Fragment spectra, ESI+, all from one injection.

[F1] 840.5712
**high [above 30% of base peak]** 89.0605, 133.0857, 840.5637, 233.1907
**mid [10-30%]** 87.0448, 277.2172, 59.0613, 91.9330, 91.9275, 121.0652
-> Likely Triton X-100.14, CC(C)(C)CC(C)(C)c1ccc(OCCOCCOCCOCCOCCOCCOCCOCCOCCOCCOCCOCCOCCOCCO)cc1 (C42H78O15, [M+NH4]+). Likely class: Benzene and substituted derivatives. Observed at 2.6 min.
Possible structures for C42H78O15 [M+NH4]+ (probability): Triton X-100.14, CC(C)(C)CC(C)(C)c1ccc(OCCOCCOCCOCCOCCOCCOCCOCCOCCOCCOCCOCCOCCOCCO)cc1 (72%); CCCCCCCCc1ccc(OCCOCCOCCOCCOCCOCCOCCOCCOCCOCCOCCOCCOCCOCCO)cc1 (3%); something else (25%)
Annotated peaks: m/z 87.0448 C4H7O2+; m/z 89.0605 C4H9O2+ (piece *CCOCCO); m/z 121.0652 C8H9O+; m/z 133.0857 C6H13O3+ (piece *CCOCCOCCO); m/z 233.1907 C16H25O+ (piece *CCOc1ccc(C(C)(C)CC(C)(C)C)cc1); m/z 277.2172 C18H29O2+ (piece *CCOCCOc1ccc(C(C)(C)CC(C)(C)C)cc1); m/z 840.5637 precursor

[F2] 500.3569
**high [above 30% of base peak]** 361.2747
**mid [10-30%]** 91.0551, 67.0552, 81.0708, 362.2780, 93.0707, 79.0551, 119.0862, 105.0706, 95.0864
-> Low-mass fragments fit 119.0862 C9H11+, 105.0706 C8H9+, 95.0864 C7H11+, 93.0707 C7H9+, 91.0551 C7H7+, 81.0708 C6H9+, 79.0551 C6H7+, 67.0552 C5H7+. Observed at 3.2 min.

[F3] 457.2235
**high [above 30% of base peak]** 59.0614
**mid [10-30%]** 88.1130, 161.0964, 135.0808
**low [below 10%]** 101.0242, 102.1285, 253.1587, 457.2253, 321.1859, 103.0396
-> The ion is C26H33O7+. Much of the strong signal is not assigned to this ion. Observed at 1.9 min.

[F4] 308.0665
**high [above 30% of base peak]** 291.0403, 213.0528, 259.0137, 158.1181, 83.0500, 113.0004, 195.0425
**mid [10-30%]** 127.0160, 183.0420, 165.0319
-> Losses from the precursor: NH3 to 291.0403. Ranked ion formulas (unconfirmed): C13H16ClNNaO4+ (score 0.36, explains 96%). Observed at 1.7 min.

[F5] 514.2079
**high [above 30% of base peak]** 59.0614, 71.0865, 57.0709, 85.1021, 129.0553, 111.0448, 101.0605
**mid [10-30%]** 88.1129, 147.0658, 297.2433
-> Low-mass fragments fit 88.1129 C5H14N+, 85.1021 C6H13+, 71.0865 C5H11+, 59.0614 C2H7N2+, 57.0709 C4H9+. Ranked ion formulas (unconfirmed): C19H36N3O11S+ (score 0.10, explains 97%). Observed at 3.0 min.

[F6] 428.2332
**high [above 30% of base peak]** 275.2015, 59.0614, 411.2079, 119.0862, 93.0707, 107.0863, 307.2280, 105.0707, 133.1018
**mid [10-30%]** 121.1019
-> Losses from the precursor: NH3 to 411.2079. Ranked ion formulas (unconfirmed): C27H30N3O2+ (score 0.77, explains 95%); C19H34N5O4S+ (score 0.16, explains 100%). Assuming C27H30N3O2+: fragment formulas: 411.2079 C27H27N2O2+, 133.1018 C10H13+, 121.1019 C9H13+, 119.0862 C9H11+, 107.0863 C8H11+, 105.0707 C8H9+, 93.0707 C7H9+, 59.0614 C2H7N2+. Observed at 3.0 min.

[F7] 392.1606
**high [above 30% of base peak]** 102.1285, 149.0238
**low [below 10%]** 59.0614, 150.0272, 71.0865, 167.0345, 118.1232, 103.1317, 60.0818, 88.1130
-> Likely formula C21H26ClNO4 ([M+H]+, ion C21H27ClNO4+). Likely class: Isoquinolines and derivatives. This scan alone may not settle the call. Observed at 1.8 min.
Possible structures for C21H26ClNO4 [M+H]+ (probability): COc1cc(Cl)c(CC2c3cc(OC)c(OC)cc3CCN2C)cc1OC (12%); COc1cc2c(cc1OC)C(Cc1ccc(OC)c(OC)c1Cl)N(C)CC2 (in silico) (3%); something else (85%)
Annotated peaks: m/z 60.0818 C3H10N+; m/z 71.0865 C5H11+; m/z 102.1285 C6H16N+; m/z 118.1232 C6H16NO+; m/z 149.0238 C8H5O3+; m/z 167.0345 C8H7O4+

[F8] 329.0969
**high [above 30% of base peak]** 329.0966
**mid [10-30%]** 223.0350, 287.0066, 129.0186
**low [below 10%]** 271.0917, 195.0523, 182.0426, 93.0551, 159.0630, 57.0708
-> Likely formula C11H18N2O8 ([M+Na]+, ion C11H18N2NaO8+). Likely class: Carboxylic acids and derivatives. This ion alone may not settle the call. Observed at 1.5 min.
Annotated peaks: m/z 57.0708 C4H9+; m/z 93.0551 C3H9O3+; m/z 129.0186 C5H5O4+; m/z 159.0630 C5H12NaO4+; m/z 182.0426 C6H9NNaO4+; m/z 195.0523 C6H11O7+; m/z 271.0917 C9H16N2NaO6+ (loss of C2H2O2); m/z 329.0966 precursor

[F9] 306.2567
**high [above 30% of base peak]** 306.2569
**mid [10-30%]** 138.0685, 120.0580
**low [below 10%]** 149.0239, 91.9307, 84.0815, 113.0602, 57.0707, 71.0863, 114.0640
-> Likely (3-chloro-2-hydroxypropyl)-dodecyl-dimethylazanium, CCCCCCCCCCCC[N+](C)(C)CC(O)CCl or a close isomer (C17H37ClNO, [M]+). Observed at 2.4 min.
Possible structures for C17H37ClNO [M]+ (probability): (3-chloro-2-hydroxypropyl)-dodecyl-dimethylazanium, CCCCCCCCCCCC[N+](C)(C)CC(O)CCl (74%); something else (26%)
Annotated peaks: m/z 57.0707 C4H9+; m/z 71.0863 C5H11+; m/z 84.0815 C5H10N+; m/z 120.0580 C5H11ClN+; m/z 138.0685 C5H13ClNO+; m/z 306.2569 precursor

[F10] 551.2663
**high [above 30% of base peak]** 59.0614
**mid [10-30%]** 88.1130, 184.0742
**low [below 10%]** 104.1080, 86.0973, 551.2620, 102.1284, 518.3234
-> Low-mass fragments fit 104.1080 C5H14NO+, 88.1130 C5H14N+, 86.0973 C5H12N+, 59.0614 C2H7N2+. Observed at 2.5 min.

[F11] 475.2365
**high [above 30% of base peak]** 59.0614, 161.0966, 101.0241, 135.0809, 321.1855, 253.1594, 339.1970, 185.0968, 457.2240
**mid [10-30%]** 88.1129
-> Tentatively Methylprednisolone hemisuccinate, CC1CC2C(C(O)CC3(C)C2CCC3(O)C(=O)COC(=O)CCC(=O)O)C2(C)C=CC(=O)C=C12 (C26H34O8, [M+H]+). Likely class: Steroids and steroid derivatives. Observed at 1.8 min.
Possible structures for C26H34O8 [M+H]+ (probability): Methylprednisolone hemisuccinate, CC1CC2C(C(O)CC3(C)C2CCC3(O)C(=O)COC(=O)CCC(=O)O)C2(C)C=CC(=O)C=C12 (55%); CC1CC2C(C(OC(=O)CCC(=O)O)CC3(C)C2CCC3(O)C(=O)CO)C2(C)C=CC(=O)C=C12 (10%); CC1CC2C(C(O)CC3(C)C2CCC3(OC(=O)CCC(=O)O)C(=O)CO)C2(C)C=CC(=O)C=C12 (9%); CC1=CC(=O)C=C2CCC3C(C(O)CC4(C)C3CCC4(O)C(=O)COC(=O)CCC(=O)O)C12C (4%); something else (22%)
Annotated peaks: m/z 101.0241 C4H5O3+; m/z 135.0809 C9H11O+; m/z 161.0966 C11H13O+; m/z 185.0968 C13H13O+; m/z 253.1594 C18H21O+; m/z 321.1855 C22H25O2+; m/z 339.1970 C22H27O3+; m/z 457.2240 C26H33O7+ (loss of H2O)

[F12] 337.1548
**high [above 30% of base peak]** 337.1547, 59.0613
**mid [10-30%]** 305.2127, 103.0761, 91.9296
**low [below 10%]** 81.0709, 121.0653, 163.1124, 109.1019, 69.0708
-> The ion is C16H27NaO4P+. This ion alone may not settle the call. Observed at 3.0 min.

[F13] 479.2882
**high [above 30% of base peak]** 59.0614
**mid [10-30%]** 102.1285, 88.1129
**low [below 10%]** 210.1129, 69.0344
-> Low-mass fragments fit 102.1285 C6H16N+, 88.1129 C5H14N+, 59.0614 C2H7N2+. Observed at 2.0 min.

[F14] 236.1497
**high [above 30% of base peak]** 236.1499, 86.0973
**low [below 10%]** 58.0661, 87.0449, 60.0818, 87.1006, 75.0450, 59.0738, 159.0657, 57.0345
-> Tentative composition C10H22NO5+. Observed at 1.7 min.
Possible structures for C10H21NO5 [M+H]+ (probability): C[N+](C)(C)C(CCOCC(O)CO)C(=O)[O-] (23%); something else (77%)
Annotated peaks: m/z 57.0345 C3H5O+; m/z 58.0661 C3H8N+; m/z 60.0818 C3H10N+; m/z 75.0450 C3H7O2+; m/z 86.0973 C5H12N+; m/z 87.0449 C4H7O2+; m/z 159.0657 C7H11O4+ (loss of C3H11NO); m/z 236.1499 precursor

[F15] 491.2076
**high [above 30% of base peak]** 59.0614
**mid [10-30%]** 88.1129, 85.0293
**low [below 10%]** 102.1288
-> Low-mass fragments fit 88.1129 C5H14N+, 85.0293 C4H5O2+, 59.0614 C2H7N2+. Observed at 3.2 min.

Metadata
Sample origin: Homo sapiens
Instrument: Q-Exactive
Preparation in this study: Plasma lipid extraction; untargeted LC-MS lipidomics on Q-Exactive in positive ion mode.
Material: plasma
Clinical group: early-stage lung cancer
Method: positive mode LC-MS, Q-Exactive
Data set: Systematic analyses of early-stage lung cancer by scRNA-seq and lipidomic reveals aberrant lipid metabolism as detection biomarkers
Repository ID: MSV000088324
